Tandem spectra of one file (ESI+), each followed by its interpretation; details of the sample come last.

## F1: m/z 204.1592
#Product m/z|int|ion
158.0601|100.0|
144.1383|73.8|C8H18NO+ (C2H4O2 lost)
126.1277|54.2|C8H16N+ (C2H6O3 lost)
186.1487|39.4|C10H20NO2+ (H2O lost)
109.1012|28.5|C8H13+ (C2H9NO3 lost)
204.1592|26.6|C10H22NO3+ (precursor)
88.0393|25.1|C3H6NO2+
186.0547|19.0|
81.0701|16.6|C6H9+
109.0649|14.4|C7H9O+ (C3H13NO2 lost)
169.0859|14.0|
138.0551|12.1|
133.1013|11.4|C10H13+ (H9NO3 lost)
126.0551|10.3|
C10H22NO3+; most likely C10H21NO3 as [M+H]+. No structure assigned. Likely class: Carboxylic acids and derivatives. (p = 0.93). Elutes at 6.7 min.
Candidates for C10H21NO3 [M+H]+, with the chance of each: CCCCCCC(O)C(N)CC(=O)O (in silico) 8%; CCCCCC(O)CC(N)CC(=O)O (in silico) 7%; none of these 85%

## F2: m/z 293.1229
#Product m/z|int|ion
85.0285|100.0|C4H5O2+
129.0547|64.6|C6H9O3+
101.0598|59.9|C5H9O2+
83.0493|47.8|C5H7O+
111.0441|38.1|C6H7O2+
127.0390|29.2|C6H7O3+
147.0651|28.5|C6H11O4+
195.0658|13.0|C10H11O4+ (C2H10O4 lost)
171.0653|5.8|C8H11O4+
153.0545|5.5|C8H9O3+
75.0443|4.5|C3H7O2+
275.1837|3.4|
95.0490|3.3|
89.0600|2.7|
Best ion formula, uncertain: C12H21O8+. (p = 0.77). Elutes at 6.6 min.

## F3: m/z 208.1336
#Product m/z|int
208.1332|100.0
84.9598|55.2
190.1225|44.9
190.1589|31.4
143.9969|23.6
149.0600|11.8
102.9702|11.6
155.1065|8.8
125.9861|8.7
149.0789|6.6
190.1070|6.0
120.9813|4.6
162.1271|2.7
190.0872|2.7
Best ion formula, uncertain: C12H18NO2+. The call may need more than this one scan. Elutes at 6.2 min.

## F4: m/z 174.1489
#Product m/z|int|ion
127.1118|100.0|C8H15O+ (CH5NO lost)
148.9770|16.7|
130.0397|15.7|
174.1491|15.7|C9H20NO2+ (precursor)
156.1385|15.1|C9H18NO+ (H2O lost)
109.1012|11.1|C8H13+ (CH7NO2 lost)
130.9665|8.2|
128.0787|5.5|
110.0682|4.6|
150.9731|3.7|
131.0358|3.2|
151.0175|3.0|
C9H20NO2+; most likely C9H19NO2 as [M+H]+. No structure assigned. (p = 0.90). Elutes at 6.8 min.

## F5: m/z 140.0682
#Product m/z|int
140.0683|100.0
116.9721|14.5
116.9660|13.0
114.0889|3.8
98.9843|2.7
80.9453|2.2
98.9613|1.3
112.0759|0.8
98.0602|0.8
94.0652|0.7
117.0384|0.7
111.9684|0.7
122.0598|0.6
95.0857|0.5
Reads as inorganic or metal-containing ion. (p = 0.80). Elutes at 6.1 min.

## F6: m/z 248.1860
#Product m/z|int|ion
167.1068|100.0|C10H15O2+ (C2H11NO2 lost)
85.0650|67.2|C5H9O+
230.1555|60.4|
185.1170|31.0|C10H17O3+ (C2H9NO lost)
161.9611|13.6|
109.0646|13.3|C7H9O+
149.0959|11.6|C10H13O+ (C2H13NO3 lost)
237.9088|11.3|
121.1015|10.7|C9H13+
107.0854|10.6|C8H11+
213.0184|9.5|
212.1641|8.4|C12H22NO2+ (2 H2O lost)
190.1228|8.0|
213.1129|7.6|
C12H26NO4+; most likely C12H22O4 as [M+NH4]+. No structure assigned. (p = 0.89). Elutes at 6.1 min.

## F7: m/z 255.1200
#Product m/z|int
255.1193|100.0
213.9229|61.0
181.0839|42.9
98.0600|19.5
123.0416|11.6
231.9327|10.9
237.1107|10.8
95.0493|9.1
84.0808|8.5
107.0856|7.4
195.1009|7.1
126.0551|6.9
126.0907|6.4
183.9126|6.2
Losses from the precursor: H2O to 237.1107. Low-mass fragments fit 84.0808 C5H10N+. Elutes at 6.6 min.

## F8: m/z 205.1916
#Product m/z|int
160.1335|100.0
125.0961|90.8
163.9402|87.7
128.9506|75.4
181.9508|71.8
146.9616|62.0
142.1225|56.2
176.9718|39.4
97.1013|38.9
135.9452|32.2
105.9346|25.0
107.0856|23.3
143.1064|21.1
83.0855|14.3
Best ion formula, uncertain: C10H25N2O2+. The call may need more than this one scan. Some main peaks are unassigned, so the spectrum may be mixed. Elutes at 6.6 min.

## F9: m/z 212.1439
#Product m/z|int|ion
91.0542|100.0|C7H7+ benzyl/tropylium
212.1437|63.3|C15H18N+ (precursor)
181.1011|14.2|C14H13+ (CH5N lost)
120.0808|11.9|C8H10N+ (*N(C)Cc1ccccc1)
98.0965|4.6|C6H12N+
194.1178|2.7|
Likely dibemethine, CN(Cc1ccccc1)Cc1ccccc1 (C15H17N, [M+H]+). Likely class: Benzene and substituted derivatives. (p = 0.78). Elutes at 6.9 min.
Candidates for C15H17N [M+H]+, with the chance of each: dibemethine, CN(Cc1ccccc1)Cc1ccccc1 78%; none of these 22%

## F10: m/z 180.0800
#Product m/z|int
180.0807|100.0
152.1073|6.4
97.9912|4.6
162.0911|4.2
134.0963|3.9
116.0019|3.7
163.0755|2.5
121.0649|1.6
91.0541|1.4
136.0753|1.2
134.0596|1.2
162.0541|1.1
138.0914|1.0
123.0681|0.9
Low-mass fragments fit 91.0541 C7H7+. Often a marker: 91.0541 (benzyl or tropylium); isomers are possible. Elutes at 6.9 min.

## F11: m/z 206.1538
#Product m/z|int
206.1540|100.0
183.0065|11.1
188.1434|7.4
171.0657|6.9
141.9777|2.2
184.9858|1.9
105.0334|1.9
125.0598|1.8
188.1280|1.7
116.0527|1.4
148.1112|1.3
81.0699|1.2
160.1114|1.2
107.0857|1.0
Best ion formula, uncertain: C13H20NO+. Elutes at 5.6 min.

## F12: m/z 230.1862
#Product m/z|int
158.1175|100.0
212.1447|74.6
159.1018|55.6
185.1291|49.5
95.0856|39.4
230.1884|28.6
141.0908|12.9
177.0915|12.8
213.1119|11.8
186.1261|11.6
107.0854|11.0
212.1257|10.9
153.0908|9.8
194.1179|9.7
Losses from the precursor: C2H7N to 185.1291. Low-mass fragments fit 159.1018 C8H15O3+, 107.0854 C8H11+, 95.0856 C7H11+. Elutes at 6.9 min.

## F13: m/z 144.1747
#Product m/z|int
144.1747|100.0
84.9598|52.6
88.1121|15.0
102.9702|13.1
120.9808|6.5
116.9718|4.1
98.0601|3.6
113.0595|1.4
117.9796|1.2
Best ion formula, uncertain: C9H22N+. Elutes at 6.0 min.

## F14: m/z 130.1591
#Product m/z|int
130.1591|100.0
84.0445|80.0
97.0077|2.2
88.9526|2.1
The ion is C8H20N+. Elutes at 3.6 min.

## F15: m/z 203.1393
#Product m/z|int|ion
142.1227|100.0|C8H16NO+ (CH3NO2 lost)
203.1400|73.0|C9H19N2O3+ (precursor)
125.0962|58.0|C8H13O+ (CH6N2O2 lost)
85.0397|48.4|C3H5N2O+
89.0345|47.1|C2H5N2O2+
111.0442|33.0|C6H7O2+ (C3H12N2O lost)
83.0493|32.3|C5H7O+
107.0856|31.2|C8H11+ (CH8N2O3 lost)
101.0597|30.7|C5H9O2+
84.9597|27.8|
185.0123|26.5|
129.0547|22.6|C6H9O3+ (C3H10N2 lost)
114.1276|18.3|C7H16N+ (C2H3NO3 lost)
124.1121|17.3|C8H14N+ (CH5NO3 lost)
C9H19N2O3+; most likely C9H18N2O3 as [M+H]+. No structure assigned. (p = 0.77). Elutes at 6.2 min.

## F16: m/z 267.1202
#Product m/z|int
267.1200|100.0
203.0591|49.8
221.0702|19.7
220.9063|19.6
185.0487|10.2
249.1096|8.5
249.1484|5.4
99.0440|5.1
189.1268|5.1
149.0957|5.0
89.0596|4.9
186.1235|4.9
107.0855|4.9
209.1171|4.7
Best ion formula, uncertain: C12H20NaO5+. The call may need more than this one scan. Elutes at 6.8 min.

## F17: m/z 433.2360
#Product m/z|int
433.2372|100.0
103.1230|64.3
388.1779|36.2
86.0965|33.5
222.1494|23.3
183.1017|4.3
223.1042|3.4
Losses from the precursor: C2H7N to 388.1779. Low-mass fragments fit 103.1230 C5H15N2+, 86.0965 C5H12N+. Often a marker: 86.0965 (leucine or isoleucine immonium); isomers are possible. Formula candidates: C20H37N2O6S+, score 0.28. Elutes at 5.9 min.

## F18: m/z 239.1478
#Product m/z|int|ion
89.0598|100.0|C4H9O2+ (*CCOCCO)
133.0860|50.9|C6H13O3+ (*CCOCCOCCO)
215.9120|12.7|
239.1479|11.7|C10H23O6+ (precursor)
81.0699|11.2|C6H9+
95.0492|10.6|C6H7O+
171.9210|10.2|
203.9112|10.1|
109.1015|9.8|C8H13+
233.9233|9.4|
185.9009|7.6|
95.0855|7.5|C7H11+
111.0802|7.3|C7H11O+
123.0803|6.8|C8H11O+
Likely pentaethylene glycol, OCCOCCOCCOCCOCCO (C10H22O6, [M+H]+). Likely class: Organooxygen compounds. (p = 0.72). Elutes at 5.3 min.
Candidates for C10H22O6 [M+H]+, with the chance of each: pentaethylene glycol, OCCOCCOCCOCCOCCO 72%; none of these 28%

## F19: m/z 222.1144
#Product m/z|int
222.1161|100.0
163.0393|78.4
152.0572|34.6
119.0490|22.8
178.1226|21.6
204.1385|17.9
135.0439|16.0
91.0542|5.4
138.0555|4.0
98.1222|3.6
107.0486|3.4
Low-mass fragments fit 138.0555 C7H8NO2+, 91.0542 C7H7+. Elutes at 5.4 min.

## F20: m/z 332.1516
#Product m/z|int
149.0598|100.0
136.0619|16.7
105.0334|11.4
Formula candidates: C15H26NO5S+, score 0.12. Elutes at 5.5 min.

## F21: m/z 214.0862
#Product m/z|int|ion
196.0758|100.0|C13H10NO+ (H2O lost)
214.0868|36.8|C13H12NO2+ (precursor)
190.9845|3.2|
191.0216|2.5|
91.0544|2.3|
[M+H]+ of C13H11NO2; best candidate, uncertain: N-phenylanthranilic acid, O=C(O)c1ccccc1Nc1ccccc1. (p = 0.66). Elutes at 5.9 min.
Candidates for C13H11NO2 [M+H]+, with the chance of each: N-phenylanthranilic acid, O=C(O)c1ccccc1Nc1ccccc1 66%; none of these 34%

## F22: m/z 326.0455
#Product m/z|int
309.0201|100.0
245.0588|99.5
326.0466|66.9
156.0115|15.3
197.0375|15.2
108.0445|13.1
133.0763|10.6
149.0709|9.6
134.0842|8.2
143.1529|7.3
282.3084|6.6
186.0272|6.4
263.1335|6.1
Losses from the precursor: NH3 to 309.0201. Low-mass fragments fit 133.0763 C8H9N2+. Formula candidates: C12H13ClN5O2S+, score 0.26. Elutes at 5.9 min.

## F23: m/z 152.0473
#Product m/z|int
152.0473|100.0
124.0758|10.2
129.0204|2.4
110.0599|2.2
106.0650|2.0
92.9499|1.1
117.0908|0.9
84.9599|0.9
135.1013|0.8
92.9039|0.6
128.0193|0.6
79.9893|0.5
Unknown. Elutes at 4.7 min.

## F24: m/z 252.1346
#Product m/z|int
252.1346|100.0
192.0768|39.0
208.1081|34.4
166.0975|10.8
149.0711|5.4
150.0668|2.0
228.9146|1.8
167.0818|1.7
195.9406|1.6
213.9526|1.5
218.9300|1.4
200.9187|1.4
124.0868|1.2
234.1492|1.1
Formula candidates: C12H18N3O3+, score 0.89. The first would be C12H17N3O3 as [M+H]+. Under C12H18N3O3+: main product ions: 208.1081 C10H14N3O2+, 192.0768 C9H10N3O2+, 167.0818 C8H11N2O2+, 166.0975 C8H12N3O+, 150.0668 C7H8N3O+, 149.0711 C8H9N2O+. Elutes at 5.4 min.

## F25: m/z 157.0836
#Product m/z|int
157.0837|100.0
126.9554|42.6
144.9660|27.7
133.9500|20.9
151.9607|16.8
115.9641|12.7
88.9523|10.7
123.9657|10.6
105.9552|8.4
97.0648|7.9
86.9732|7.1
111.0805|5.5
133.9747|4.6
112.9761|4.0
No annotation. Elutes at 4.5 min.

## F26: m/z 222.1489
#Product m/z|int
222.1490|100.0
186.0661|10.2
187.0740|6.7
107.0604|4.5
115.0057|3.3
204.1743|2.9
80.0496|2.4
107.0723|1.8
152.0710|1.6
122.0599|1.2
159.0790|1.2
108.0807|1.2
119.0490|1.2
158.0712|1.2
Best ion formula, uncertain: C13H20NO2+. The call may need more than this one scan. Elutes at 6.9 min.

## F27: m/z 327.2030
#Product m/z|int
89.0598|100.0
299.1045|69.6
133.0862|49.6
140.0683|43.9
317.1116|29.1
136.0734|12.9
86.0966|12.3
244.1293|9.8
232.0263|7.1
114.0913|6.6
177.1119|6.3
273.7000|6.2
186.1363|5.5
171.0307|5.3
Low-mass fragments fit 133.0862 C6H13O3+, 89.0598 C4H9O2+, 86.0966 C5H12N+. Often a marker: 133.0862 (polyethylene glycol unit), 89.0598 (polyethylene glycol unit); isomers are possible. Elutes at 6.3 min.

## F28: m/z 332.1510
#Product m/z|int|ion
149.0598|100.0|C9H9O2+ (*CCOC(=O)c1ccccc1)
86.0964|11.3|
105.0334|10.7|C7H5O+ benzoyl
173.1285|9.2|
219.1334|3.0|
201.1237|3.0|
140.0680|2.6|
Likely Diethylene glycol dibenzoate, O=C(OCCOCCOC(=O)c1ccccc1)c1ccccc1 (C18H18O5, [M+NH4]+). A better scan would help confirm this. (p = 0.73). Elutes at 6.5 min.
Candidates for C18H18O5 [M+NH4]+, with the chance of each: Diethylene glycol dibenzoate, O=C(OCCOCCOC(=O)c1ccccc1)c1ccccc1 73%; none of these 27%

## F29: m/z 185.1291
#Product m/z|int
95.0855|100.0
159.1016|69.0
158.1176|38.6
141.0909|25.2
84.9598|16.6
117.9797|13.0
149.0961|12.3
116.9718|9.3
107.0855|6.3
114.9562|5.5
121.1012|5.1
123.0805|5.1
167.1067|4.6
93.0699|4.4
Losses from the precursor: HCN to 158.1176. Low-mass fragments fit 121.1012 C9H13+, 107.0855 C8H11+, 95.0855 C7H11+. Elutes at 6.9 min.
